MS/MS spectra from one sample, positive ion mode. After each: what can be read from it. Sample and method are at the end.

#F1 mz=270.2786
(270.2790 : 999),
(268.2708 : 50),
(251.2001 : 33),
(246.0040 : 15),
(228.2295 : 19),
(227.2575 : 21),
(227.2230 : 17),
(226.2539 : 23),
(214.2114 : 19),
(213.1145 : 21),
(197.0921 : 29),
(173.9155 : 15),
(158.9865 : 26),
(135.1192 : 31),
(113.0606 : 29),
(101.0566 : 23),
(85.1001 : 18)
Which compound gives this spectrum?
Tentative composition C17H36NO+. This scan alone may not settle the call. tR 12.9 min.

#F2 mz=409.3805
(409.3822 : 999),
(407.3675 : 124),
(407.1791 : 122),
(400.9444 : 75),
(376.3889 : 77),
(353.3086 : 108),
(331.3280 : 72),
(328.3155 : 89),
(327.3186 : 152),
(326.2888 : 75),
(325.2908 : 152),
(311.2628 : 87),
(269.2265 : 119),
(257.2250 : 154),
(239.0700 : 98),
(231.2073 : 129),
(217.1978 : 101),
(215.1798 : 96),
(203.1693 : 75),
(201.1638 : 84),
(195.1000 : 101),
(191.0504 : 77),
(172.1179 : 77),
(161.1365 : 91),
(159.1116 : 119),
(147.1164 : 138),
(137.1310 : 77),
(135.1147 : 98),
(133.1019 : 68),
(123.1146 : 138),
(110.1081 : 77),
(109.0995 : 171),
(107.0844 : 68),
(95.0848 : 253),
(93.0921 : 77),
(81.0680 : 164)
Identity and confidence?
Tentative composition C30H49+. This scan alone may not settle the call. tR 12.9 min.

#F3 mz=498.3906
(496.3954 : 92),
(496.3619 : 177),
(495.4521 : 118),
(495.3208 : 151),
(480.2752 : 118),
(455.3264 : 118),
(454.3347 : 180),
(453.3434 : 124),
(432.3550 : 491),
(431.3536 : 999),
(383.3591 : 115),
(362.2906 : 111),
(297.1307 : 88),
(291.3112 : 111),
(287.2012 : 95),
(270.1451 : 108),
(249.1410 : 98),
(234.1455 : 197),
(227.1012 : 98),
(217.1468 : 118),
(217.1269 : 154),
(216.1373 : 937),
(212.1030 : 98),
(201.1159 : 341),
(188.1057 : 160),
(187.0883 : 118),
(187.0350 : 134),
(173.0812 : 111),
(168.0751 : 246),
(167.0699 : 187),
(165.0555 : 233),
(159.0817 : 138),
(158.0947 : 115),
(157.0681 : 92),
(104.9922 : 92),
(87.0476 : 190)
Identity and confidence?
Tentative composition C32H52NO3+. This scan alone may not settle the call. tR 12.9 min.

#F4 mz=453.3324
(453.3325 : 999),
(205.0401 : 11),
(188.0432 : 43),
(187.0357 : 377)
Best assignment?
Tentative composition C28H46NaO3+. This ion alone may not settle the call. tR 12.9 min.
Peaks:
187.0357 C9H8NaO3+
188.0432 C9H9NaO3+•
453.3325 C28H46NaO3+ precursor

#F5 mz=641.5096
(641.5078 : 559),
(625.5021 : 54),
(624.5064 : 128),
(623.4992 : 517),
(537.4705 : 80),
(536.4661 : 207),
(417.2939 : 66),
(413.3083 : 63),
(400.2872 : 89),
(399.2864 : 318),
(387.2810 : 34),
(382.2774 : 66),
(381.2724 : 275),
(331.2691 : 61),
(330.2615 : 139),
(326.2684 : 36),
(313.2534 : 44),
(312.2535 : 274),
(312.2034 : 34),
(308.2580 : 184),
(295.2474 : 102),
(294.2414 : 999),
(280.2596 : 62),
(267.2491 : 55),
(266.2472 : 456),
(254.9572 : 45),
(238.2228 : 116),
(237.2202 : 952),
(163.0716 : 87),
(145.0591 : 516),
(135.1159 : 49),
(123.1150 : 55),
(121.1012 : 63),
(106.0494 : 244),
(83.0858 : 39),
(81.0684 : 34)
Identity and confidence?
Ion C36H69N2O7+, likely [M+H]+ of C36H68N2O7; structure open. Likely class: Carboxylic acids and derivatives. tR 12.9 min.
Chance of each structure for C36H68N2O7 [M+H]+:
Topostin D (D640), CCCCCCCCCCCCCC(CC(=O)NCC(=O)NC(CO)C(=O)O)OC(=O)CCCCCCCCCCCC(C)C 0.14
CC(C)CCCCCCCCCCCC(=O)OC(CCCCCCCCCCC(C)C)CC(=O)NCC(=O)NC(CO)C(=O)O 0.14
NAGlySer 15:0/16:0, CCCCCCCCCCCCCCC(=O)OC(CCCCCCCC)CCCCCCC(=O)NCC(=O)NC(CO)C(=O)O 0.04
none of these 0.68
Peaks:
106.0494 C3H8NO3+
121.1012 C9H13+
135.1159 C10H15+
163.0716 C5H11N2O4+
237.2202 C16H29O+
266.2472 C17H32NO+
294.2414 C18H32NO2+
308.2580 C19H34NO2+
312.2535 C18H34NO3+
330.2615 C18H36NO4+
381.2724 C21H37N2O4+
417.2939 C21H41N2O6+
536.4661 C33H62NO4+
623.4992 C36H67N2O6+
624.5064 C36H68N2O6+•
641.5078 C36H69N2O7+ precursor

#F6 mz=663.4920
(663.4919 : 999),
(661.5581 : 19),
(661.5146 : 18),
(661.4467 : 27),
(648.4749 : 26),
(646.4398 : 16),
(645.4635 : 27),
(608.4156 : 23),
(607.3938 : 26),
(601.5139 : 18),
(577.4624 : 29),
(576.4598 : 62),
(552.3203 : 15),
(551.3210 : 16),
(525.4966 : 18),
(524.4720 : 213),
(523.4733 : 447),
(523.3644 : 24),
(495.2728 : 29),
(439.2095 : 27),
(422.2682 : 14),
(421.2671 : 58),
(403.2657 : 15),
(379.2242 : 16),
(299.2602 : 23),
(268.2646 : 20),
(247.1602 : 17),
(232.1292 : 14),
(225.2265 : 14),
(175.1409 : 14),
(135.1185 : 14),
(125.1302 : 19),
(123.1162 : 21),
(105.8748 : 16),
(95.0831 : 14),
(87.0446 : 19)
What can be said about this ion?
Tentatively CCCCCCCCCCCCCCCCCC(=O)OC(CCCCCC)CCCCCC(=O)NCC(=O)NC(CO)C(=O)O or a related isomer (C36H68N2O7, [M+Na]+). Likely class: Carboxylic acids and derivatives. This ion alone may not settle the call. tR 13.0 min.
Peaks:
87.0446 C4H7O2+
123.1162 C9H15+
421.2671 C21H38N2NaO5+
523.4733 C34H62NNaO+•
663.4919 C36H68N2NaO7+ precursor

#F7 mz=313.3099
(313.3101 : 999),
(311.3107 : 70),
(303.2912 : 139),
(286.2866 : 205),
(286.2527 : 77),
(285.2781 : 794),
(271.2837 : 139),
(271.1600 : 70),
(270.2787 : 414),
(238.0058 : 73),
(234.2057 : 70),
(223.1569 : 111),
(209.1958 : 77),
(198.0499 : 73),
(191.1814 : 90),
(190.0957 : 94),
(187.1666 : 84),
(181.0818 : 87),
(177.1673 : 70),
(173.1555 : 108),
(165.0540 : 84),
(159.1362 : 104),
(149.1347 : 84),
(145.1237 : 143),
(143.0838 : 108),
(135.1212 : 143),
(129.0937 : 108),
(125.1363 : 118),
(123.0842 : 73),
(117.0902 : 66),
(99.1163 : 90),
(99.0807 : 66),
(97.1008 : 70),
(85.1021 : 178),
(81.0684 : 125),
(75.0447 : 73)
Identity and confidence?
Tentatively ethyl stearate, CCCCCCCCCCCCCCCCCC(=O)OCC or a related isomer (C20H40O2, [M+H]+). tR 13.0 min.

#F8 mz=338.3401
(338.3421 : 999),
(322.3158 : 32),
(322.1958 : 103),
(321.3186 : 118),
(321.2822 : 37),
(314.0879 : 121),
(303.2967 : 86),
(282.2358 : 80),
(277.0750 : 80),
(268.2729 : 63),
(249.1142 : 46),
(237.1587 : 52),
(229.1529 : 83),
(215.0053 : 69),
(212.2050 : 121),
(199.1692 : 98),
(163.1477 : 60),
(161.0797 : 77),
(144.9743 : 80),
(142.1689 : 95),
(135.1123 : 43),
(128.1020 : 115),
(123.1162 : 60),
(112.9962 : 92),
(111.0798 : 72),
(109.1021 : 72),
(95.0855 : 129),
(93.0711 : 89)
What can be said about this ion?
Tentative composition C22H44NO+. This scan alone may not settle the call. tR 13.1 min.

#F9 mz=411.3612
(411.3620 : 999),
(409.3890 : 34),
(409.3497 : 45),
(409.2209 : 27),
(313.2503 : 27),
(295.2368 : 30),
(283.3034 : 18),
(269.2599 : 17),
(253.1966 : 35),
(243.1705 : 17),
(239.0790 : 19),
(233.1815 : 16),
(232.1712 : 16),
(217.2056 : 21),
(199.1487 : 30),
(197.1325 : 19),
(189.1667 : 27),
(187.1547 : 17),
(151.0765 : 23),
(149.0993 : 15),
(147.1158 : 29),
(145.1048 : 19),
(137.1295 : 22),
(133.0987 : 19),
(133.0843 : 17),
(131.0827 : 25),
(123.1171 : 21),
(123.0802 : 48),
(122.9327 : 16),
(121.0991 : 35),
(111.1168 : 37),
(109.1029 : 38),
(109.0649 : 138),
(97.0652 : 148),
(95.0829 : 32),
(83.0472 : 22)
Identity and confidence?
Tentative composition C29H47O+. tR 13.1 min.

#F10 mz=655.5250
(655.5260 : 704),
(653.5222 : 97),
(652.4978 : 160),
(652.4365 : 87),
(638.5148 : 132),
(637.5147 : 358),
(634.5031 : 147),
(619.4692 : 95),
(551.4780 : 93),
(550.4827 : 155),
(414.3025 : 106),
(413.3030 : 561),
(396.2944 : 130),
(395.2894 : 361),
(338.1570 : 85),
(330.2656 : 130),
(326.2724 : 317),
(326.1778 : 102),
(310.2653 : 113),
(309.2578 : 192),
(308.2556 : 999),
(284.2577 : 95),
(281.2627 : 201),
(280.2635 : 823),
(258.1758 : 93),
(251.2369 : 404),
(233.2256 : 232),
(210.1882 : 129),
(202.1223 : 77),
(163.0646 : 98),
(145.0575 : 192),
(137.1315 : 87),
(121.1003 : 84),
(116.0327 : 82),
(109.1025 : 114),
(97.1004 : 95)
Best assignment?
Composition C37H71N2O7+; not identified further. tR 13.1 min.

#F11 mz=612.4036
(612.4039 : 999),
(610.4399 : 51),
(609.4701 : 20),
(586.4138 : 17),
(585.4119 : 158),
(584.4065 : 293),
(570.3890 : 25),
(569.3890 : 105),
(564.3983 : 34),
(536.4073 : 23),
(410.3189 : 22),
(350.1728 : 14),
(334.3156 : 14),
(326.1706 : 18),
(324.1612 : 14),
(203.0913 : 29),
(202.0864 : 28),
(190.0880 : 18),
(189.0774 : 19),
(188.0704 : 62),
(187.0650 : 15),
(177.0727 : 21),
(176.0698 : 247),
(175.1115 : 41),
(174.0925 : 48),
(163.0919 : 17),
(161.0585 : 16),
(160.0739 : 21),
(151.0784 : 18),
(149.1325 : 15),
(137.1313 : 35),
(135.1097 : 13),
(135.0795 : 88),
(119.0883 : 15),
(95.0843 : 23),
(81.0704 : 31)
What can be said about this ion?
Mass differences fit CO to 584.4065, CH4S to 564.3983. By mass alone: 149.1325 C11H17+, 137.1313 C10H17+. Formula: undetermined. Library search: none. tR 13.2 min.

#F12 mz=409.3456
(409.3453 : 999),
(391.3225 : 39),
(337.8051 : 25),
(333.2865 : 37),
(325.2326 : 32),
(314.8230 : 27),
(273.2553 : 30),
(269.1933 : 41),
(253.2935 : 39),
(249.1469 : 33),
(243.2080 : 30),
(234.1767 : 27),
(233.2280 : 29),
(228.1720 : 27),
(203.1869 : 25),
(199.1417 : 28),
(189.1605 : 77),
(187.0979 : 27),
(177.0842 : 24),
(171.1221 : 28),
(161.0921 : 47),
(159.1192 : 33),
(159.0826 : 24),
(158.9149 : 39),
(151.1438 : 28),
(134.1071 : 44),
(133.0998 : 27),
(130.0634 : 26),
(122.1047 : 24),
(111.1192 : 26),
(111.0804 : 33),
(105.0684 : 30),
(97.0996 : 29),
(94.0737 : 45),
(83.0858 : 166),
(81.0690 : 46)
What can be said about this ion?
Tentative composition C29H45O+. tR 13.2 min.

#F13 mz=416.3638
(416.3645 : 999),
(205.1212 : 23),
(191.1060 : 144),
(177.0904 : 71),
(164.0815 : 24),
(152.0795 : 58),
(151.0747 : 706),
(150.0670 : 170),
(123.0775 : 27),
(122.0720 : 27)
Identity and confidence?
Candidate ion formulas, none certain: C24H51NO2P+ 0.11. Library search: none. tR 13.2 min.

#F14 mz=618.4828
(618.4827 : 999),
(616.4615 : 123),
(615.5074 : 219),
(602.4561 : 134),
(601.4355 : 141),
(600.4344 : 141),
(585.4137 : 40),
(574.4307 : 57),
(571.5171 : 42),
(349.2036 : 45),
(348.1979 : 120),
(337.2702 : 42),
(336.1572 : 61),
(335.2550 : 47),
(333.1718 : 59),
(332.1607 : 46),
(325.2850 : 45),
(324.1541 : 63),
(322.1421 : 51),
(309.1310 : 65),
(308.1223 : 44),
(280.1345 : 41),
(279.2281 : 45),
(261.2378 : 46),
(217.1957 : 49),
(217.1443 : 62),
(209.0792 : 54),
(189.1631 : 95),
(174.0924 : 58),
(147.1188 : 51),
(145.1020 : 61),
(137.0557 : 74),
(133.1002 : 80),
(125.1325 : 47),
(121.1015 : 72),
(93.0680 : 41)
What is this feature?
By mass alone: 133.1002 C10H13+, 125.1325 C9H17+, 121.1015 C9H13+. Formula: undetermined. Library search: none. tR 13.3 min.

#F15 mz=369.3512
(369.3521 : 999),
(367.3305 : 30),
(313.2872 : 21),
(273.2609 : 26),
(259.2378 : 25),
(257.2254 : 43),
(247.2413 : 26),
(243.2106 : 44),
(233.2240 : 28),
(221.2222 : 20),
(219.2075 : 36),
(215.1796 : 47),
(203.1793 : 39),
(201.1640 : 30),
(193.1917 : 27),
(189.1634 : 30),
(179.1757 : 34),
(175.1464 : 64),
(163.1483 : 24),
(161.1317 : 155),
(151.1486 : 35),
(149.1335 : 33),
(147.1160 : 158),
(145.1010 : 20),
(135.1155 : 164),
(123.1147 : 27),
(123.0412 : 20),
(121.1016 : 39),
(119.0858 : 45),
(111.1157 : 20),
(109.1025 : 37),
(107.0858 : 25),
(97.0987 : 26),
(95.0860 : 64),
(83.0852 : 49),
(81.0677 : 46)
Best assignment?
Tentatively Cholesterol, CC(C)CCCC(C)C1CCC2C3CC=C4CC(O)CCC4(C)C3CCC12C or a related isomer (C27H46O, [M+H-H2O]+). Likely class: Steroids and steroid derivatives. tR 13.3 min.
Chance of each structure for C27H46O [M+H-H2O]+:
Cholesterol, CC(C)CCCC(C)C1CCC2C3CC=C4CC(O)CCC4(C)C3CCC12C 0.30
none of these 0.70
Peaks:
83.0852 C6H11+
95.0860 C7H11+
107.0858 C8H11+
111.1157 C8H15+
119.0858 C9H11+
121.1016 C9H13+
135.1155 C10H15+
145.1010 C11H13+
147.1160 C11H15+
151.1486 C11H19+
161.1317 C12H17+
163.1483 C12H19+
189.1634 C14H21+
201.1640 C15H21+
203.1793 C15H23+
215.1796 C16H23+
243.2106 C18H27+
247.2413 C18H31+
257.2254 C19H29+
313.2872 C23H37+
369.3521 C27H45+ precursor

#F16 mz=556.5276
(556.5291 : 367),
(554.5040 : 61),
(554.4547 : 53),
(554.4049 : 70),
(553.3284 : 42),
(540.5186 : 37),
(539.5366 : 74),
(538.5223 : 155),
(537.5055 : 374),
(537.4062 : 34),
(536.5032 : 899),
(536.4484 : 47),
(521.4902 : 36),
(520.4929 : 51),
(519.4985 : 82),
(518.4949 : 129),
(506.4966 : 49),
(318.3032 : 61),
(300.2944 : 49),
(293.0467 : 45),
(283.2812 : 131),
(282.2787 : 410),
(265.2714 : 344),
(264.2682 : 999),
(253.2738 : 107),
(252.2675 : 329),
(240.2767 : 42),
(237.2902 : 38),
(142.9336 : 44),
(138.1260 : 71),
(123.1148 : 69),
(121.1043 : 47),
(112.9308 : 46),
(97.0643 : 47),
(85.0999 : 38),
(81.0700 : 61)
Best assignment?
Tentative composition C34H70NO4+. This scan alone may not settle the call. tR 13.3 min.

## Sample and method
Sample origin: Mus musculus
MS platform: maXis
Health: autism spectrum disorder model
Study: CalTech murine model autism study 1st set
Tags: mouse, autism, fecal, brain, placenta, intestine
